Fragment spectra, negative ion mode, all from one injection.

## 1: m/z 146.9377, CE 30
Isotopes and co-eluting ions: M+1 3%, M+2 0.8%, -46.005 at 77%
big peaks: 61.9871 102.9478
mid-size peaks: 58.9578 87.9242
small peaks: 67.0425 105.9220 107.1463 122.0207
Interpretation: Reads as inorganic or metal-containing ion. RT 0.3 min.

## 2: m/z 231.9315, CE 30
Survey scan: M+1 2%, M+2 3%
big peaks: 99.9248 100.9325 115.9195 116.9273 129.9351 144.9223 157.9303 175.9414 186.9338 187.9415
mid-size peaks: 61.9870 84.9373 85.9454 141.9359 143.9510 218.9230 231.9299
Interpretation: Reads as inorganic or metal-containing ion. RT 0.2 min.

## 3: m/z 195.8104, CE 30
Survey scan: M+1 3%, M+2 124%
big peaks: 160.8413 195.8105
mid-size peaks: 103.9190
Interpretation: Reads as inorganic or metal-containing ion. RT 0.2 min.

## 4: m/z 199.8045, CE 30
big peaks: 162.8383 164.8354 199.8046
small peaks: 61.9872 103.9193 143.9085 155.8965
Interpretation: Reads as inorganic or metal-containing ion. A better scan would help confirm this. RT 0.3 min.

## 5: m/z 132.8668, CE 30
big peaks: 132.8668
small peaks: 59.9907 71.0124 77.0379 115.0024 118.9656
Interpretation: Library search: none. No formula scored well. RT 0.3 min.

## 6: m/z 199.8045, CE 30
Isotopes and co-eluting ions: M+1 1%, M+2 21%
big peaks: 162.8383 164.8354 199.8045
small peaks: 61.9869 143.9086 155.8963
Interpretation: Reads as inorganic or metal-containing ion. A better scan would help confirm this. RT 0.2 min.

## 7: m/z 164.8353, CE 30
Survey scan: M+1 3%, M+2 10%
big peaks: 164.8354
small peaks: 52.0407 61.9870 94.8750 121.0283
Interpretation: Reads as inorganic or metal-containing ion. A better scan would help confirm this. RT 0.2 min.

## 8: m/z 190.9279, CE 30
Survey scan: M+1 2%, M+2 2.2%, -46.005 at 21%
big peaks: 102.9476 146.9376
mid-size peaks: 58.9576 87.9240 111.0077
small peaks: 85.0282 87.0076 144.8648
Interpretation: Reads as inorganic or metal-containing ion. RT 0.3 min.

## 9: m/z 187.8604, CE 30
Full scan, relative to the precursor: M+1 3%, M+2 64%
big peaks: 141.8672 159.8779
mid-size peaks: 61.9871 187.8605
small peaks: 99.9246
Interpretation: Reads as inorganic or metal-containing ion. RT 0.2 min.

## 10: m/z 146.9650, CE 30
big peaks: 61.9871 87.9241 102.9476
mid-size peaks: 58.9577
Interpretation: Reads as inorganic or metal-containing ion. The spectrum may be mixed. RT 0.3 min.

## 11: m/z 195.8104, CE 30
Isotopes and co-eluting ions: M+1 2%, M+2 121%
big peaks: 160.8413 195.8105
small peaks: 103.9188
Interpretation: Reads as inorganic or metal-containing ion. A better scan would help confirm this. RT 0.3 min.

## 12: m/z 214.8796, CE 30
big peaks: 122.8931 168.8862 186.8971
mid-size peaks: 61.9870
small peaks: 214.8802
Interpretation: Reads as inorganic or metal-containing ion. RT 0.2 min.

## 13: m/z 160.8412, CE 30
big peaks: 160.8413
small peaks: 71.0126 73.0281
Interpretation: Reads as inorganic or metal-containing ion. A better scan would help confirm this. RT 0.3 min.

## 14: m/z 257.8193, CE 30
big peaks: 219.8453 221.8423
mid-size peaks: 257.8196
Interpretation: Reads as inorganic or metal-containing ion. RT 0.2 min.

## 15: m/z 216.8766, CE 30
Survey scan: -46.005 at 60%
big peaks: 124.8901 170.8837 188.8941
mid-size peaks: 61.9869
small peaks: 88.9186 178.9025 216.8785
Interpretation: Reads as inorganic or metal-containing ion. RT 0.2 min.

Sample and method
Organism or sample type: Arabidopsis thaliana
Mass spectrometer: Thermo Q Exactive HF hybrid Orbitrap
Sample: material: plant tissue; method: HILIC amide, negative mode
Title: Arabidopsis Nit1 knockout metabolomics
